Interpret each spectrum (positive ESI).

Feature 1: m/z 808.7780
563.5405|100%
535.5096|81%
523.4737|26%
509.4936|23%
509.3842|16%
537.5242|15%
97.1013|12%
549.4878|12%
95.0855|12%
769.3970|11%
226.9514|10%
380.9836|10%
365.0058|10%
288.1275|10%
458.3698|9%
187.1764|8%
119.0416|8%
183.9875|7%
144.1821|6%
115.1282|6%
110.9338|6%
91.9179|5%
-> Ion C51H102NO5+, likely [M+NH4]+ of C51H98O5; structure open. This scan alone may not settle the call. Observed at 787 s. Collision energy 35.
Peaks:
- 95.0855 C7H11+
- 97.1013 C7H13+
- 509.4936 C33H65O3+
- 523.4737 C33H63O4+
- 535.5096 C35H67O3+
- 537.5242 C35H69O3+
- 563.5405 C37H71O3+

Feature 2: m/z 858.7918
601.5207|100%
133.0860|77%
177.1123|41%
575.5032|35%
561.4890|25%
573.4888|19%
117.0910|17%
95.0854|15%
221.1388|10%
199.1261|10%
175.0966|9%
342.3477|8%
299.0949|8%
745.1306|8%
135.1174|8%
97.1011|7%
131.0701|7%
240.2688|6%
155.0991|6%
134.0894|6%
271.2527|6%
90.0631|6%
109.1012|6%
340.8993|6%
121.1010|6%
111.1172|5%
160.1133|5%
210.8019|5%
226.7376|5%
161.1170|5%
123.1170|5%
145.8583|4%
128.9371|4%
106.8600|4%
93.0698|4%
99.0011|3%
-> Best ion formula, uncertain: C55H104NO5+. The spectrum may be mixed. Observed at 787 s. Collision energy 35.
Peaks:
- 95.0854 C7H11+
- 97.1011 C7H13+
- 109.1012 C8H13+
- 111.1172 C8H15+
- 117.0910 C6H13O2+
- 123.1170 C9H15+
- 131.0701 C6H11O3+
- 161.1170 C8H17O3+
- 175.0966 C8H15O4+
- 240.2688 C16H34N+
- 561.4890 C36H65O4+
- 573.4888 C37H65O4+
- 575.5032 C37H67O4+
- 601.5207 C39H69O4+

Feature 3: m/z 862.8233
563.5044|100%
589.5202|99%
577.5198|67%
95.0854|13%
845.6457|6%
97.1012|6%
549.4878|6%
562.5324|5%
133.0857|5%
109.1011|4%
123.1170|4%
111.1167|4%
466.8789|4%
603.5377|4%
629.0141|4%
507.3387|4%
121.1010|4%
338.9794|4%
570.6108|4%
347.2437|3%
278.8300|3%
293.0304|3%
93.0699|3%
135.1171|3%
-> Best ion formula, uncertain: C55H108NO5+. Observed at 788 s. Collision energy 35.
Peaks:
- 95.0854 C7H11+
- 97.1012 C7H13+
- 109.1011 C8H13+
- 111.1167 C8H15+
- 123.1170 C9H15+
- 549.4878 C35H65O4+
- 563.5044 C36H67O4+
- 577.5198 C37H69O4+

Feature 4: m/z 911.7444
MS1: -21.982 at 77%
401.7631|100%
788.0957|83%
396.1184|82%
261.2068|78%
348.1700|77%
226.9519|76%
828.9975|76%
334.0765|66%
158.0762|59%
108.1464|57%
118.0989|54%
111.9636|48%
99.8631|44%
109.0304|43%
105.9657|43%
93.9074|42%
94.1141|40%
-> Best ion formula, uncertain: C56H104KO6+. Another ion of the same compound would help confirm this. Some main peaks are unassigned, so the spectrum may be mixed. Observed at 789 s. Collision energy 35.

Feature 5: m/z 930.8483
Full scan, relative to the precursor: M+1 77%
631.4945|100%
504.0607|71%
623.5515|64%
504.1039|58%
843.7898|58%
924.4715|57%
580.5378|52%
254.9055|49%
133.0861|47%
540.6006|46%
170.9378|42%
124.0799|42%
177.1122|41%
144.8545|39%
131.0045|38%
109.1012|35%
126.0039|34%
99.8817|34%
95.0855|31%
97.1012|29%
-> Best ion formula, uncertain: C59H112NO6+. Observed at 789 s. Collision energy 35.

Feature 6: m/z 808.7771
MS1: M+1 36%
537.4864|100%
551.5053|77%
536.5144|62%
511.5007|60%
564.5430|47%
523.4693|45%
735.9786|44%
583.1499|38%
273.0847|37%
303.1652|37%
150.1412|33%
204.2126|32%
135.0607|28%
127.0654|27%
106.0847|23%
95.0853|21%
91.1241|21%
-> Ion C51H102NO5+, likely [M+NH4]+ of C51H98O5; structure open. Observed at 791 s. Collision energy 35.

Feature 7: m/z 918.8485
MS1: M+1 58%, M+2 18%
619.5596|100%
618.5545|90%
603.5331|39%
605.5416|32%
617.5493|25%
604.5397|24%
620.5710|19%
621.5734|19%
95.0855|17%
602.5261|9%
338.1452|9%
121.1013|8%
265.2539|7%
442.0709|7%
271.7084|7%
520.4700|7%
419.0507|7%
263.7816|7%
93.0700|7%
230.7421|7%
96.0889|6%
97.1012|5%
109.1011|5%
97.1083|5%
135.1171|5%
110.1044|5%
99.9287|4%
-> Composition C58H112NO6+; not identified further. Observed at 792 s. Collision energy 35.

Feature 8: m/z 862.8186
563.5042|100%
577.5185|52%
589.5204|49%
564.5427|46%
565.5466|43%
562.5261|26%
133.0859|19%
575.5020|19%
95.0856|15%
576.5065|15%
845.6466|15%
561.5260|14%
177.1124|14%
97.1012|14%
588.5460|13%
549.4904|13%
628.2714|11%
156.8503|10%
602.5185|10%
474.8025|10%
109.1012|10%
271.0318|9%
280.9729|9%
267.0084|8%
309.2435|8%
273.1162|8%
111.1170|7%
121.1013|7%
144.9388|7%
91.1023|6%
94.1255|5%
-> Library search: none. No confident formula. By mass alone: 111.1170 C8H15+, 109.1012 C8H13+, 97.1012 C7H13+, 95.0856 C7H11+. The spectrum may be mixed. Observed at 792 s. Collision energy 35.

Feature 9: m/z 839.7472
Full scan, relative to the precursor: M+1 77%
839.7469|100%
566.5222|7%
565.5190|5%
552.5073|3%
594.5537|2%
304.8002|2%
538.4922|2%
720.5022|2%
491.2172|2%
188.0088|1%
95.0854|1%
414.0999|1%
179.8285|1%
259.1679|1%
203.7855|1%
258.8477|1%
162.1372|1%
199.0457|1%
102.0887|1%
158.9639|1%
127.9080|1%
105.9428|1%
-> Composition C53H100NaO5+; not identified further. Another ion of the same compound would help confirm this. Observed at 792 s. Collision energy 35.

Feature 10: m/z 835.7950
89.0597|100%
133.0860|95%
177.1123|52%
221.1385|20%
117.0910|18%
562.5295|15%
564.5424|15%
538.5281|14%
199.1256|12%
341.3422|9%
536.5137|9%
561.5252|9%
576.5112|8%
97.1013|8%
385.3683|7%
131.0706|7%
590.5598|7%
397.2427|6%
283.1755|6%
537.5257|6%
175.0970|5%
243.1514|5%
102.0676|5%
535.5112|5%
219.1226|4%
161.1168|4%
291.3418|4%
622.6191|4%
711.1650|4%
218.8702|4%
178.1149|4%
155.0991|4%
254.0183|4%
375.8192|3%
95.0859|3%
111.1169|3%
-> Best ion formula, uncertain: C53H104NO5+. The spectrum may be mixed. Observed at 793 s. Collision energy 35.

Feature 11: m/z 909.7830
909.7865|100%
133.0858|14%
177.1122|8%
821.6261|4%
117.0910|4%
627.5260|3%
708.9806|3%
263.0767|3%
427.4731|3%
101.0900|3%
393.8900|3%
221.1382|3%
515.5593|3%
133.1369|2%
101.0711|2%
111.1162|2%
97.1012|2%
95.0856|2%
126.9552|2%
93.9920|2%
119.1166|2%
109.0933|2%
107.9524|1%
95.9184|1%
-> Best ion formula, uncertain: C59H103O6+. The selected precursor is its M+2 isotope peak. Observed at 794 s. Collision energy 35.

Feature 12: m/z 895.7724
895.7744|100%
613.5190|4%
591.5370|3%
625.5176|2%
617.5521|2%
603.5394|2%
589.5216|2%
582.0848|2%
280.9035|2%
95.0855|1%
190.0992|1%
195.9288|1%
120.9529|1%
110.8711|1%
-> Best ion formula, uncertain: C56H104NaO6+. Observed at 794 s. Collision energy 35.

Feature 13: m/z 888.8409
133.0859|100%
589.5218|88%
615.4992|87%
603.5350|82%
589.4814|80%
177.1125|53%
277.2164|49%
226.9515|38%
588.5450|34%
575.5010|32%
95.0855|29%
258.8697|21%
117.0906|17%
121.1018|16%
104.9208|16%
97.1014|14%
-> Best ion formula, uncertain: C57H110NO5+. Observed at 794 s. Collision energy 35.
Peaks:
- 95.0855 C7H11+
- 97.1014 C7H13+
- 117.0906 C6H13O2+
- 277.2164 C18H29O2+
- 575.5010 C37H67O4+
- 588.5450 C39H72O3+•
- 603.5350 C39H71O4+

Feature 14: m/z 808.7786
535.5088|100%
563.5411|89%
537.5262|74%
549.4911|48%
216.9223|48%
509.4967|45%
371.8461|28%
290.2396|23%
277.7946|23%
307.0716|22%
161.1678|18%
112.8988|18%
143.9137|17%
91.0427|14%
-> Composition C51H102NO5+; not identified further. This scan alone may not settle the call. Observed at 795 s. Collision energy 35.

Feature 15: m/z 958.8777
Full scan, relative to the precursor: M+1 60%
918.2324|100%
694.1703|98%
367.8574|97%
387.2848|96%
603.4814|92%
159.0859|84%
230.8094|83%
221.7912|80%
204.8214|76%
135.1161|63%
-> Composition C61H116NO6+; not identified further. This scan alone may not settle the call. Some main peaks are unassigned, so the spectrum may be mixed. Observed at 796 s. Collision energy 35.

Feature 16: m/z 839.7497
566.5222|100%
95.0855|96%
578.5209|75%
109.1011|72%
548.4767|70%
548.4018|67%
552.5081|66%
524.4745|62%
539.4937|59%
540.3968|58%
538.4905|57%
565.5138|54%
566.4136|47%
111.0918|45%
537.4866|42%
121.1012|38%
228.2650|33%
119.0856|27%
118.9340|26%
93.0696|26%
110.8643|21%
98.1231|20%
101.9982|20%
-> Best ion formula, uncertain: C53H100NaO5+. Another ion of the same compound would help confirm this. Observed at 796 s. Collision energy 35.

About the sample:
Sample origin: Homo sapiens
MS platform: Obitrap ID-X Tribrid
Sample: clinical group: deceased body donor; method: reversed-phase C18, positive ESI, lipidomics; material: tibial bone; time: 2-10 days (fresh, pre-placement); decomposition stage: Fresh
Study: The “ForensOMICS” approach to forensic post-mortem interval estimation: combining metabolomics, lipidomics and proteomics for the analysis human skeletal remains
